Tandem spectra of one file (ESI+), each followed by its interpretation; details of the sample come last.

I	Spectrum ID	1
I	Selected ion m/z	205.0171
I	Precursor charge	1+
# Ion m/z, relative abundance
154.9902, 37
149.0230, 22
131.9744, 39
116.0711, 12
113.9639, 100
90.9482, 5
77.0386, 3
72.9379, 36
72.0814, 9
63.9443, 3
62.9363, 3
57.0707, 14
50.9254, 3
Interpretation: Likely inorganic or metal-containing ion. Estimated probability 0.80. Retention time: 737 s.

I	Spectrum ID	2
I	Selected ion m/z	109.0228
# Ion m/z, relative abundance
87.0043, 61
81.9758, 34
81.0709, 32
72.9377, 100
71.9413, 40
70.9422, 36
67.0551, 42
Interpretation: Likely inorganic or metal-containing ion. This scan alone may not settle the call. Estimated probability 0.78. Retention time: 738 s.

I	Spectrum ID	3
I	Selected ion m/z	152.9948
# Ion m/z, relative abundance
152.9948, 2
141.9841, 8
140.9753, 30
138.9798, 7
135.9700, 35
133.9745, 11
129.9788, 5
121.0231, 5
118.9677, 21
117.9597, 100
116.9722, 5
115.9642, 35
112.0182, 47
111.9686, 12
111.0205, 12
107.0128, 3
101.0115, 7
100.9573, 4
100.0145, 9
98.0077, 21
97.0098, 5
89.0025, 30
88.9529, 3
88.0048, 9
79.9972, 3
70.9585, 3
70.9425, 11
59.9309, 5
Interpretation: Likely inorganic or metal-containing ion. Estimated probability 0.80. Retention time: 738 s.

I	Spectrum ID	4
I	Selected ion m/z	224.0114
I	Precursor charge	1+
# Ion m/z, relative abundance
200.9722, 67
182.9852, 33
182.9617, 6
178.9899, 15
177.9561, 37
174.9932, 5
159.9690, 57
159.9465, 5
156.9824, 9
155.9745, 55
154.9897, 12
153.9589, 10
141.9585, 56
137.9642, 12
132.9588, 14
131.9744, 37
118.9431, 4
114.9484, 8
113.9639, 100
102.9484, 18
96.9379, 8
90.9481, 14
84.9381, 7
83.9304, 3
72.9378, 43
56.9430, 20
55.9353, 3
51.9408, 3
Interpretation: Likely inorganic or metal-containing ion. Estimated probability 0.80. Retention time: 739 s.

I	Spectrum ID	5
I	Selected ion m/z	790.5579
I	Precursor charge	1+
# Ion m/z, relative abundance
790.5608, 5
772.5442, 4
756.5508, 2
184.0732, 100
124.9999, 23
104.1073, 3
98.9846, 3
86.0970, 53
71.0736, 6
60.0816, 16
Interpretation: Tentatively the lipid PC 34:2;O2 (C42H80NO10P, [M+H]+). Estimated probability 0.64. Retention time: 739 s.
Peak assignments: 790.5608 C42H81NO10P+ precursor; 184.0732 C5H15NO4P+; 124.9999 C2H6O4P+; 86.0970 C5H12N+; 60.0816 C3H10N+

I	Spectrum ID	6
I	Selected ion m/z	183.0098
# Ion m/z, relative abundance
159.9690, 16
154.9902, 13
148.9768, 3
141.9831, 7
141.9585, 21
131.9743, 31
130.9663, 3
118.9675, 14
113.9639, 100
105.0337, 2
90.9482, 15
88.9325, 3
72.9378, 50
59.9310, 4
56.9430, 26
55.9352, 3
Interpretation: Likely inorganic or metal-containing ion. Estimated probability 0.80. Retention time: 740 s.

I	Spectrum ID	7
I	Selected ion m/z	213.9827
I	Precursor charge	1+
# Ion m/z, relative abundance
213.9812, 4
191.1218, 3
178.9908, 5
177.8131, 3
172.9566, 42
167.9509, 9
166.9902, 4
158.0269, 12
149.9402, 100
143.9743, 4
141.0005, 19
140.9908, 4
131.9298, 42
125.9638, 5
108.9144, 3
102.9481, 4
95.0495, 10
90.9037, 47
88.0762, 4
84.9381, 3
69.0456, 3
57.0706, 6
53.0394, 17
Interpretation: Likely inorganic or metal-containing ion. This scan alone may not settle the call. Estimated probability 0.78. Retention time: 740 s.

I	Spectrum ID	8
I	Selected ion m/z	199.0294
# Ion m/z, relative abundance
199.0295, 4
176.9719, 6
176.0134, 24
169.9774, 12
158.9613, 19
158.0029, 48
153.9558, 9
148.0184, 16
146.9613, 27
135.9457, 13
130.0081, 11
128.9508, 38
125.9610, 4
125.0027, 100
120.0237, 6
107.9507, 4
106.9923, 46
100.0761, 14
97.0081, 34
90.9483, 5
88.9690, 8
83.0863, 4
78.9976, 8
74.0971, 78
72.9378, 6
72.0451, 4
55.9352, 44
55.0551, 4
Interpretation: No formula scored well. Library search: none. Retention time: 744 s.

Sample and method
MS platform: Q Exactive
Method: C18 positive, Q Exactive Plus
Run type: blank
Project: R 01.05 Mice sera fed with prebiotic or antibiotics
Tags: C57Bl/6, Mice, plasma
